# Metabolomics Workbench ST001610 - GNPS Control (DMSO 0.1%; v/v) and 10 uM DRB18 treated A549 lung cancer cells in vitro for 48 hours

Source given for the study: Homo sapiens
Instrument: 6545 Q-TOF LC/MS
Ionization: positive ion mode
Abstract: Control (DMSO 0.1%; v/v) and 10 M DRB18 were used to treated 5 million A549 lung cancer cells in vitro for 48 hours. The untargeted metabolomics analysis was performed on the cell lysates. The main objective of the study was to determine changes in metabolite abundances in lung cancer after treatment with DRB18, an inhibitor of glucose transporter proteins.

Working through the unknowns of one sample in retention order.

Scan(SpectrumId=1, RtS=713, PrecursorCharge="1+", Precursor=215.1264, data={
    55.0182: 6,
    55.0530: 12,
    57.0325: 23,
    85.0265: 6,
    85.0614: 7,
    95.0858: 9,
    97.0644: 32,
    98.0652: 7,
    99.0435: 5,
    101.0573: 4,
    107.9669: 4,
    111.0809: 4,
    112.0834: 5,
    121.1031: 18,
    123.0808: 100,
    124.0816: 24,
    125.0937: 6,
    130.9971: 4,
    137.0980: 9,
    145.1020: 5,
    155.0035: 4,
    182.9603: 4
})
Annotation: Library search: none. No confident formula. Low-mass fragments fit 123.0808 C8H11O+, 95.0858 C7H11+, 57.0325 C3H5O+.

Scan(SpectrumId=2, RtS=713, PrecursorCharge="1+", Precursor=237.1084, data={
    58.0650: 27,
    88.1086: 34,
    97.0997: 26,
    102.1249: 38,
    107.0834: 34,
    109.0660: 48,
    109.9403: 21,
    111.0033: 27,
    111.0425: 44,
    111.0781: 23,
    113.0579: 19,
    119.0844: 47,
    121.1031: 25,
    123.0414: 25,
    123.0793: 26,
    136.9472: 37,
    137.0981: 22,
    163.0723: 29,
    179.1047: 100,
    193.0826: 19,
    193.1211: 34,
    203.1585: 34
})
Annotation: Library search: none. No confident formula. Low-mass fragments fit 58.0650 C3H8N+.

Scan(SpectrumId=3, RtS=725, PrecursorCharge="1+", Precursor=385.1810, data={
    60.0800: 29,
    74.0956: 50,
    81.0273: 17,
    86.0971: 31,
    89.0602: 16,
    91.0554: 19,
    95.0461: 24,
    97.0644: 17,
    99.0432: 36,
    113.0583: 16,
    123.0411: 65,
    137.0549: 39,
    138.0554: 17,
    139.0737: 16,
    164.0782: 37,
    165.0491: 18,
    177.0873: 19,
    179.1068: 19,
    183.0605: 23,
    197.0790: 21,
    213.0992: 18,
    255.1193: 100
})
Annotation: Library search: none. No confident formula. Low-mass fragments fit 86.0971 C5H12N+, 74.0956 C4H12N+, 60.0800 C3H10N+. Possible markers: 86.0971 (leucine or isoleucine immonium).

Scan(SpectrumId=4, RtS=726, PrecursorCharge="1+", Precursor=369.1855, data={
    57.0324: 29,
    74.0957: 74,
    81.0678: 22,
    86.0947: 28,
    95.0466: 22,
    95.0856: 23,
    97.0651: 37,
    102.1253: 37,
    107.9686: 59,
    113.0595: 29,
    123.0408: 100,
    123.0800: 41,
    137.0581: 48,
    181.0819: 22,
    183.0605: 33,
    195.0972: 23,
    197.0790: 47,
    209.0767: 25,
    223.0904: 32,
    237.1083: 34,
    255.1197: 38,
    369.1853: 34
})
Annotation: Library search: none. No confident formula. Low-mass fragments fit 97.0651 C6H9O+, 95.0856 C7H11+, 74.0957 C4H12N+.

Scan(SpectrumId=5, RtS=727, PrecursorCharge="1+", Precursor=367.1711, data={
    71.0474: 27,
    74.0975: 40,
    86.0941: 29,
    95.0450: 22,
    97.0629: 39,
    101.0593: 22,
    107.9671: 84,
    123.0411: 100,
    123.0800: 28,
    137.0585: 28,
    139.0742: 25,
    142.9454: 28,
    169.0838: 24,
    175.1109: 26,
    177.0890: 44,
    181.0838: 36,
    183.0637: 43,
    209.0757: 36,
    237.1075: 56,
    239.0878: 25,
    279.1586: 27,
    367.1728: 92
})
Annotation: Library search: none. No confident formula.

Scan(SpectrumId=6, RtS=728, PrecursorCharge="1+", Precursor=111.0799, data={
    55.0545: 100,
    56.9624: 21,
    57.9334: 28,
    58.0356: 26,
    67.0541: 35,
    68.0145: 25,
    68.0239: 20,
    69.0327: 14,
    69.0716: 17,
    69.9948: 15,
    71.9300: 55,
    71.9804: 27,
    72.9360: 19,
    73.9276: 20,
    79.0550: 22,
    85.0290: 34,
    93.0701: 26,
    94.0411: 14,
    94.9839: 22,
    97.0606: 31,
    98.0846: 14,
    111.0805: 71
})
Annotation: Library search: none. No confident formula. Losses from the precursor: C3H6 to 69.0327. Low-mass fragments fit 93.0701 C7H9+, 67.0541 C5H7+, 55.0545 C4H7+.

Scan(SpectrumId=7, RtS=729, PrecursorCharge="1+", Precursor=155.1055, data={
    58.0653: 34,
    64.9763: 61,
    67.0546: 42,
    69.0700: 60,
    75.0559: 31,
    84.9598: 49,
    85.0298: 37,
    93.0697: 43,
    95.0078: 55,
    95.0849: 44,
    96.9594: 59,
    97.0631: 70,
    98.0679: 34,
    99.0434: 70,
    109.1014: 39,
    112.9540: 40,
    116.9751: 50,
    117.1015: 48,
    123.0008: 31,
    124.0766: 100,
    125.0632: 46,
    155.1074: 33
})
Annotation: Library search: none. No confident formula. Losses from the precursor: C4H8 to 99.0434, C2H4O2 to 95.0849. Low-mass fragments fit 124.0766 C7H10NO+, 95.0849 C7H11+, 69.0700 C5H9+.

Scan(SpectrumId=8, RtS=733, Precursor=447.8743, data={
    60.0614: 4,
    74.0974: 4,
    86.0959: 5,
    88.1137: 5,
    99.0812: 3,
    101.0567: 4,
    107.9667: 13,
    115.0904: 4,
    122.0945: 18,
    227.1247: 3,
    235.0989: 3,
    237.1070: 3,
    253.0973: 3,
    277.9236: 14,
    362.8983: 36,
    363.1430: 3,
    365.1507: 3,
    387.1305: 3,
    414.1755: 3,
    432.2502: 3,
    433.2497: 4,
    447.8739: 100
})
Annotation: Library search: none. No confident formula. Low-mass fragments fit 99.0812 C6H11O+, 86.0959 C5H12N+.

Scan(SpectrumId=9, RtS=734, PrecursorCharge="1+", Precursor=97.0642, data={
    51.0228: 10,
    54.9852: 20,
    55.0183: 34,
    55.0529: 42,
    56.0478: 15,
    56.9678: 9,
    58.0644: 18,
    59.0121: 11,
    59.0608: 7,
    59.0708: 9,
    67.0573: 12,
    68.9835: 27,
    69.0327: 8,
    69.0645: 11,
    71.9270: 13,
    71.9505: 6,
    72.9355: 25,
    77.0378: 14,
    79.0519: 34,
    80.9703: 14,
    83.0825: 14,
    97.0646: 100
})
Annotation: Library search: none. No confident formula. Losses from the precursor: C2H4 to 69.0327, C2H2O to 55.0529, C2H6O to 51.0228. Low-mass fragments fit 55.0183 C3H3O+, 51.0228 C4H3+.

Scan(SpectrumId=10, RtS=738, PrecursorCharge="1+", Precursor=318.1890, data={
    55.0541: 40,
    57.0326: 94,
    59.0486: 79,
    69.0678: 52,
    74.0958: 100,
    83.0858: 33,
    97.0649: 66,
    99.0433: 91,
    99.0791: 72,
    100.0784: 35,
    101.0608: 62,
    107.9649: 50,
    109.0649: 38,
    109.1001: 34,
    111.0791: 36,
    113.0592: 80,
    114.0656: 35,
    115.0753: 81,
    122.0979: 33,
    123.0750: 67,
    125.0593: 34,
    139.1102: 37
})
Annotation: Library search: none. No confident formula. Low-mass fragments fit 74.0958 C4H12N+, 59.0486 C3H7O+, 57.0326 C3H5O+.

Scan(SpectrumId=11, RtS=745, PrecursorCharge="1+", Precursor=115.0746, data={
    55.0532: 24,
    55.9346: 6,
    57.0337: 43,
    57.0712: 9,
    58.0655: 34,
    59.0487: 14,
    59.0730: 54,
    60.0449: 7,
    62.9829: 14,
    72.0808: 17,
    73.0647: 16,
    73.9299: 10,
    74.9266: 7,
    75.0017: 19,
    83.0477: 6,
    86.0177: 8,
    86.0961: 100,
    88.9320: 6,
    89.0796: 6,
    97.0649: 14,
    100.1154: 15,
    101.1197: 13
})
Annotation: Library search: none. No confident formula. Losses from the precursor: C2H2O to 73.0647, C2H4O2 to 55.0532. Low-mass fragments fit 58.0655 C3H8N+, 57.0337 C3H5O+, 55.0532 C4H7+.

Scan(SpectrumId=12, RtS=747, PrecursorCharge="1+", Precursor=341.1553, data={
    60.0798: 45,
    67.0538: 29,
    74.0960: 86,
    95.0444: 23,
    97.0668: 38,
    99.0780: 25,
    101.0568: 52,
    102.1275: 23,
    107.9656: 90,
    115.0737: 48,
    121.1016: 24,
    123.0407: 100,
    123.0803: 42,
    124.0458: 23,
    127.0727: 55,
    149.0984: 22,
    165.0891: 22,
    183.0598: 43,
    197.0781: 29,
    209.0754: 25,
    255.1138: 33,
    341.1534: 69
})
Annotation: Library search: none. No confident formula. Low-mass fragments fit 74.0960 C4H12N+, 67.0538 C5H7+, 60.0798 C3H10N+.

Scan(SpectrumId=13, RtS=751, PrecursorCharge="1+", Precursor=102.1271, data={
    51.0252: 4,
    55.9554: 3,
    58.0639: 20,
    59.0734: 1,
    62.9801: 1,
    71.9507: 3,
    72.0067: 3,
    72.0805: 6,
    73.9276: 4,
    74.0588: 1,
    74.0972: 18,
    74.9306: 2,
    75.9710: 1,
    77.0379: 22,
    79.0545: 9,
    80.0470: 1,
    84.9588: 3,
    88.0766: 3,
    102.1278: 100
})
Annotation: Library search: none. No confident formula. Low-mass fragments fit 74.0972 C4H12N+, 72.0805 C4H10N+.

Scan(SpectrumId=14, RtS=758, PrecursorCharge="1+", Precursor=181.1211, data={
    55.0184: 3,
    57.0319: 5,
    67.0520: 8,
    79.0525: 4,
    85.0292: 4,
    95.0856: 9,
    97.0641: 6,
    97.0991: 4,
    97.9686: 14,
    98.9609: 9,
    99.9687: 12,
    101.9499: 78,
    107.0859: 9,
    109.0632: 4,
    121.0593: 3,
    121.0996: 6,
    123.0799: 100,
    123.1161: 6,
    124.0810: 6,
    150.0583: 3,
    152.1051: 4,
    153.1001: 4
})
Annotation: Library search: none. No confident formula. Low-mass fragments fit 123.1161 C9H15+, 107.0859 C8H11+, 95.0856 C7H11+.

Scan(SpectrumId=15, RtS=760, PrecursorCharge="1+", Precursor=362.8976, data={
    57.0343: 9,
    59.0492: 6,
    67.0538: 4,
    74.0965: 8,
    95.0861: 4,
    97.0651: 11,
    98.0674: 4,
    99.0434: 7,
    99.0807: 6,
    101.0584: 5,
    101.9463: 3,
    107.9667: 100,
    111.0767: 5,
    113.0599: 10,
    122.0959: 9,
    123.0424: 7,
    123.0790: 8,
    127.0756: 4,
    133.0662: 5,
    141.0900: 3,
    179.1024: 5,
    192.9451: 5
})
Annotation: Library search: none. No confident formula. Low-mass fragments fit 113.0599 C6H9O2+, 97.0651 C6H9O+, 57.0343 C3H5O+.
